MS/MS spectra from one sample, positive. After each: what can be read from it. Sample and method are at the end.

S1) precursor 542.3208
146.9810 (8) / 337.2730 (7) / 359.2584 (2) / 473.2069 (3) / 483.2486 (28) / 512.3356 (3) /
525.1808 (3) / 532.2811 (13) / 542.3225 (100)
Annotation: C26H50NNaO7P+; most likely C26H50NO7P as [M+Na]+. No structure assigned. Likely class: Glycerophospholipids. It comes off at 1.2 min.
Peak assignments: 146.9810 C2H5NaO4P+; 359.2584 C23H35O3+; 483.2486 C23H41NaO7P+ loss of C3H9N; 542.3225 C26H50NNaO7P+ (precursor)

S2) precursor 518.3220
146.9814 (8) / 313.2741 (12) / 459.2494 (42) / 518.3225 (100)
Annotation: Tentatively the lipid LPC 16:0 (C24H50NO7P, [M+Na]+). It comes off at 1.5 min.
Peak assignments: 146.9814 C2H5NaO4P+; 313.2741 C19H37O3+; 459.2494 C21H41NaO7P+ loss of C3H9N; 518.3225 C24H50NNaO7P+ (precursor)

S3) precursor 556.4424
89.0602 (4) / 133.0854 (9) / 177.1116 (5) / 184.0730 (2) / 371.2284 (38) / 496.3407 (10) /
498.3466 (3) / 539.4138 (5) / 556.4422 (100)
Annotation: [M+NH4]+ of C28H58O9; a weak lead is Octaethylene glycol monododecyl ether, CCCCCCCCCCCCOCCOCCOCCOCCOCCOCCOCCOCCO or something close to it. Likely class: Organooxygen compounds. It comes off at 1.6 min.
Candidates for C28H58O9 [M+NH4]+, with the chance of each: Octaethylene glycol monododecyl ether, CCCCCCCCCCCCOCCOCCOCCOCCOCCOCCOCCOCCO 41%; not listed 59%
Peak assignments: 89.0602 C4H9O2+; 133.0854 C6H13O3+; 177.1116 C8H17O4+; 371.2284 C16H35O9+; 539.4138 C28H59O9+ loss of NH3; 556.4422 C28H62NO9+ (precursor)

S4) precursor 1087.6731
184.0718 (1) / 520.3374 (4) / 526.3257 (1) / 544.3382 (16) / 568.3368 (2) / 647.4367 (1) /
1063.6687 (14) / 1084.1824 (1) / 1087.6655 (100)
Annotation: Tentative composition C56H101N2O14P2+. Another ion of the same compound would help confirm this. It comes off at 1.3 min.

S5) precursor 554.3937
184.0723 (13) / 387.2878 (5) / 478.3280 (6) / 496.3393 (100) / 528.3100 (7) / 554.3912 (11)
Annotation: Tentative composition C26H57N3O7P+. A better scan would help confirm this. It comes off at 1.6 min.
Peak assignments: 478.3280 C24H49NO6P+ loss of C2H8N2O; 496.3393 C24H51NO7P+ loss of C2H6N2; 554.3912 C26H57N3O7P+ (precursor)

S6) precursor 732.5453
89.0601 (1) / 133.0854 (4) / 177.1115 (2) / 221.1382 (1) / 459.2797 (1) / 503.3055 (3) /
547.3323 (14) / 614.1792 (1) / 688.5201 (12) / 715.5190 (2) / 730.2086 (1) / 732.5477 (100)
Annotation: C36H78NO13+; most likely C36H74O13 as [M+NH4]+. No structure assigned. Likely class: Organooxygen compounds. A better scan would help confirm this. It comes off at 1.5 min.
Candidates for C36H74O13 [M+NH4]+, with the chance of each: CCCCCCCCCCCCOCCOCCOCCOCCOCCOCCOCCOCCOCCOCCOCCOCCO 31%; not listed 69%
Peak assignments: 89.0601 C4H9O2+; 133.0854 C6H13O3+; 177.1115 C8H17O4+; 221.1382 C10H21O5+; 459.2797 C20H43O11+; 503.3055 C22H47O12+; 547.3323 C24H51O13+; 715.5190 C36H75O13+ loss of NH3; 732.5477 C36H78NO13+ (precursor)

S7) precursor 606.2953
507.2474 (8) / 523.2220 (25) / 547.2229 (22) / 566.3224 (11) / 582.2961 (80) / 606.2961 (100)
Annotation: Tentative composition C30H50KNO7P+. Another ion of the same compound would help confirm this. It comes off at 1.2 min.

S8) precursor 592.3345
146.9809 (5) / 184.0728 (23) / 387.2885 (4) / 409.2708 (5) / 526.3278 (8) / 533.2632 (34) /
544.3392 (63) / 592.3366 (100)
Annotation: Tentative composition C30H52NNaO7P+. A better scan would help confirm this. It comes off at 1.5 min.
Peak assignments: 146.9809 C2H5NaO4P+; 533.2632 C27H43NaO7P+ loss of C3H9N; 592.3366 C30H52NNaO7P+ (precursor)

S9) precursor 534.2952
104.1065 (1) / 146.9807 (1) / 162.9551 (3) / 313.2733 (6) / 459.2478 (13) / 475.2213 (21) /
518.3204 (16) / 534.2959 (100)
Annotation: Tentatively the lipid LPC 16:0 (C24H50NO7P, [M+K]+). It comes off at 1.5 min.
Peak assignments: 104.1065 C5H14NO+; 162.9551 C2H5KO4P+; 313.2733 C19H37O3+; 475.2213 C21H41KO7P+ loss of C3H9N; 534.2959 C24H50KNO7P+ (precursor)

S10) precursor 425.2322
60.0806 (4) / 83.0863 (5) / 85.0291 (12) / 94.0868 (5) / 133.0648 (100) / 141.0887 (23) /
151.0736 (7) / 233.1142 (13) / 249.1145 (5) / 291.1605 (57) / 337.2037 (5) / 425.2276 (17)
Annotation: Small ions: 85.0291 C4H5O2+, 83.0863 C6H11+. No formula scored well. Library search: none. It comes off at 1.2 min.

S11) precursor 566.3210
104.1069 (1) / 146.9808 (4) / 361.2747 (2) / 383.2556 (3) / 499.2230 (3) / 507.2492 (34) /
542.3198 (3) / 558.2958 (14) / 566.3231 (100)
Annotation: C28H50NNaO7P+; most likely C28H50NO7P as [M+Na]+. No structure assigned. Likely class: Glycerophospholipids. It comes off at 1.2 min.
Peak assignments: 104.1069 C5H14NO+; 146.9808 C2H5NaO4P+; 361.2747 C23H37O3+; 507.2492 C25H41NaO7P+ loss of C3H9N; 566.3231 C28H50NNaO7P+ (precursor)

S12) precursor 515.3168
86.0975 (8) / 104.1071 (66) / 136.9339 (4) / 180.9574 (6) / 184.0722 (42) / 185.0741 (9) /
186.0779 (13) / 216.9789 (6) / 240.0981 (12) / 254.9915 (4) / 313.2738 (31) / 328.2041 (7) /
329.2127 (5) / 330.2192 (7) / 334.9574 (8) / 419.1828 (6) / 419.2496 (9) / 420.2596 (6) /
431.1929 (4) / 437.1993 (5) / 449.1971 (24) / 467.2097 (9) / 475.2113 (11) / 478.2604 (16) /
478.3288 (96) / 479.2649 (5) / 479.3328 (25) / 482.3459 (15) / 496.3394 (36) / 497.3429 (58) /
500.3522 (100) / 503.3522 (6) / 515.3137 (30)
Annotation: Small ions: 104.1071 C5H14NO+, 86.0975 C5H12N+. No formula scored well. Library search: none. It comes off at 1.6 min.

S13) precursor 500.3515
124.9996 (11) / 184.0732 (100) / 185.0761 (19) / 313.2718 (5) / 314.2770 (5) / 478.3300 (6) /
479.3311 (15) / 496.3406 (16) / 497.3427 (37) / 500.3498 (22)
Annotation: Tentative composition C27H51NO5P+. It comes off at 1.6 min.
Peak assignments: 124.9996 C2H6O4P+; 184.0732 C5H15NO4P+; 500.3498 C27H51NO5P+ (precursor)

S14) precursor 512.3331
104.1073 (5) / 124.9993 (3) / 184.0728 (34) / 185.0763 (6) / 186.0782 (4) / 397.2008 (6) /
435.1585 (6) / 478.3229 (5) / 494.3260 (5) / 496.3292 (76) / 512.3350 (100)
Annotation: Tentative composition C24H51NO8P+. It comes off at 1.2 min.

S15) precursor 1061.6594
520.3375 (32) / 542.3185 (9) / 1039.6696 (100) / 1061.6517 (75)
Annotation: Composition C52H100N2NaO14P2+; not identified further. Another ion of the same compound would help confirm this. Much of the strong signal is not assigned to this ion. It comes off at 1.3 min.

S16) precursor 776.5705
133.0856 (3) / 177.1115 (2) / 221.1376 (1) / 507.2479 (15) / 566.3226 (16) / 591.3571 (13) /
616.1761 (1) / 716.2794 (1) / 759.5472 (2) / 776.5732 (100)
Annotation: Tentative composition C38H82NO14+. A better scan would help confirm this. It comes off at 1.4 min.

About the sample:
Organism or sample type: Mus musculus
Material: plasma
Treatment: maternal Mediterranean diet plus BPA
Time: 10 months
Data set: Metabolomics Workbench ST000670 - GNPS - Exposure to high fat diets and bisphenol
Keywords: Metabolomics Workbench, ST000670, MS analysis
Repository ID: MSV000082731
